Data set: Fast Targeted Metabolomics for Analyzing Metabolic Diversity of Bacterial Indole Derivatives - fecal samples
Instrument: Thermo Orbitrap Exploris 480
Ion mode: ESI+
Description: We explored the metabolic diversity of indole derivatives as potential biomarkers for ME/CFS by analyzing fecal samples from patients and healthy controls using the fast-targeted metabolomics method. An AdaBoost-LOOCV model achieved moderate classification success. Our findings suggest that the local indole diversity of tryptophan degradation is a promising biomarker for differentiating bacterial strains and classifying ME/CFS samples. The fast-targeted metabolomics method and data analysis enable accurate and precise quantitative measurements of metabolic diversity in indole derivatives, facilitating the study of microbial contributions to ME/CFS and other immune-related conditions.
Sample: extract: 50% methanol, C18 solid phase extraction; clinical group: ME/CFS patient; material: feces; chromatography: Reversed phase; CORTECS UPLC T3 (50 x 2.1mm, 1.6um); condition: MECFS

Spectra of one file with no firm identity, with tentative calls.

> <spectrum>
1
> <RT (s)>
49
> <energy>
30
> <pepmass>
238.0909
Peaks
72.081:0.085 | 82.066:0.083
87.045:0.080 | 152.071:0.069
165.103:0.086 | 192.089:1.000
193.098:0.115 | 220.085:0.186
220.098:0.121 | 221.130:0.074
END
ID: Low-mass fragments fit 165.103 C9H13N2O+, 152.071 C8H10NO2+, 87.045 C4H7O2+, 82.066 C5H8N+, 72.081 C4H10N+. No formula scored well. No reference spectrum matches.

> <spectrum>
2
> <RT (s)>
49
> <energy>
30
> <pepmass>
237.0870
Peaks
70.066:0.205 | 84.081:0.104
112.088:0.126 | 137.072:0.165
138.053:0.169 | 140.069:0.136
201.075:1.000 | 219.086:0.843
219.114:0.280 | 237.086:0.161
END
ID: Low-mass fragments fit 137.072 C7H9N2O+, 84.081 C5H10N+, 70.066 C4H8N+. Commonly read as 70.066 (proline immonium), though other structures fit. No formula scored well. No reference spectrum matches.

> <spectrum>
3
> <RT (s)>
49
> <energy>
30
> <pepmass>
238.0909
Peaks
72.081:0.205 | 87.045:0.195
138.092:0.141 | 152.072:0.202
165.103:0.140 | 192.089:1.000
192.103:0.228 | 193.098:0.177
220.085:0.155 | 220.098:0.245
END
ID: Low-mass fragments fit 165.103 C9H13N2O+, 152.072 C8H10NO2+, 138.092 C8H12NO+, 87.045 C4H7O2+, 72.081 C4H10N+. No formula scored well. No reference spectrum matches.

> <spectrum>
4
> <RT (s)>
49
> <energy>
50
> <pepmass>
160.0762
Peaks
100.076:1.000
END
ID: Composition C10H10NO+; not identified further.

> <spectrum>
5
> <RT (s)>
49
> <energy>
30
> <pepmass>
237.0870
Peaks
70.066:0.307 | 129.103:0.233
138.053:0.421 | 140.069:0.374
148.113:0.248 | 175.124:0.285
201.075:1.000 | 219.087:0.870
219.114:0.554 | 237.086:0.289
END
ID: Low-mass fragments fit 129.103 C6H13N2O+, 70.066 C4H8N+. Commonly read as 70.066 (proline immonium), though other structures fit. No formula scored well. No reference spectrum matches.

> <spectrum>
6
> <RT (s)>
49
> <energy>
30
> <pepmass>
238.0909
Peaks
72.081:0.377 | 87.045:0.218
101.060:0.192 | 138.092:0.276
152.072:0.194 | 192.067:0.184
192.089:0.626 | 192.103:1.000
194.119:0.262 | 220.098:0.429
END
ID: Low-mass fragments fit 152.072 C8H10NO2+, 138.092 C8H12NO+, 101.060 C5H9O2+, 87.045 C4H7O2+, 72.081 C4H10N+. No formula scored well. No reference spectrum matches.

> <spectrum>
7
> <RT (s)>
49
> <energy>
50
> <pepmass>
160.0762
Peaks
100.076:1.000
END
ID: Composition C10H10NO+; not identified further.

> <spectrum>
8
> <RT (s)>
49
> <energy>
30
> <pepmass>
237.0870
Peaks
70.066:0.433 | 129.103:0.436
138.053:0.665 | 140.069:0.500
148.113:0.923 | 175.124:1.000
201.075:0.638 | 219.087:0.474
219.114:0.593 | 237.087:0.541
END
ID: Low-mass fragments fit 129.103 C6H13N2O+, 70.066 C4H8N+. Commonly read as 70.066 (proline immonium), though other structures fit. No formula scored well. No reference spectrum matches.

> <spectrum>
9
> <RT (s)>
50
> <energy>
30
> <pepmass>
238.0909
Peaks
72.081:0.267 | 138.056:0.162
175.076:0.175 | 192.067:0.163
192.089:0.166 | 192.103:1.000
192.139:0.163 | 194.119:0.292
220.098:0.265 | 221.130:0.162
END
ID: Low-mass fragments fit 138.056 C7H8NO2+, 72.081 C4H10N+. Candidate ion formulas, none certain: C12H16NO2S+ (score 0.26, explains 58%). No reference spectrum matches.

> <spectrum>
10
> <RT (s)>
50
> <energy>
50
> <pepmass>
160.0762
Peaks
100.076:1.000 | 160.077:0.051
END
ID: Composition C10H10NO+; not identified further.

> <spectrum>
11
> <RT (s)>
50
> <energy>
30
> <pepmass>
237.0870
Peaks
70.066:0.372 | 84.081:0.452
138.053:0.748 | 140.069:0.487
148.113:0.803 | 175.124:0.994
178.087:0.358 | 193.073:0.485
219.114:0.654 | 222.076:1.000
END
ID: Low-mass fragments fit 84.081 C5H10N+, 70.066 C4H8N+. Commonly read as 84.081 (lysine or pipecolate immonium), 70.066 (proline immonium), though other structures fit. No formula scored well. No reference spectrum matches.

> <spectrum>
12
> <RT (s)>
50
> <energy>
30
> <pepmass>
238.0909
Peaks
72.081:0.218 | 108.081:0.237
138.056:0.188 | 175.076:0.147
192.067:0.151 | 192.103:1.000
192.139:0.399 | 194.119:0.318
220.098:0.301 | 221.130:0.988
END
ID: Low-mass fragments fit 138.056 C7H8NO2+, 108.081 C7H10N+, 72.081 C4H10N+. No formula scored well. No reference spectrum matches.

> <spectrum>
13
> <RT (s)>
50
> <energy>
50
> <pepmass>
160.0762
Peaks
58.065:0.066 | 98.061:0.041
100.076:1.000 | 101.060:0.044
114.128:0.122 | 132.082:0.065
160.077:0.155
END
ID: Composition C10H10NO+; not identified further.

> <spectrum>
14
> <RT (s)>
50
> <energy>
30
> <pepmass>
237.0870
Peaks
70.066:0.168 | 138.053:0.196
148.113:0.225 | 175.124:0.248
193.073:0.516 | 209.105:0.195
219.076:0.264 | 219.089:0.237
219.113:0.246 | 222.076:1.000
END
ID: Low-mass fragments fit 70.066 C4H8N+. Commonly read as 70.066 (proline immonium), though other structures fit. No formula scored well. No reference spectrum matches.

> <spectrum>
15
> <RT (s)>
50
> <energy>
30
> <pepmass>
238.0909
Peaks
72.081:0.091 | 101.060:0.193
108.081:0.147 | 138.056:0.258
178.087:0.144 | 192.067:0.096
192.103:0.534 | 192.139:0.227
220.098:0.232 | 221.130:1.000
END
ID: Low-mass fragments fit 138.056 C7H8NO2+, 108.081 C7H10N+, 101.060 C5H9O2+, 72.081 C4H10N+. No formula scored well. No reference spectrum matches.
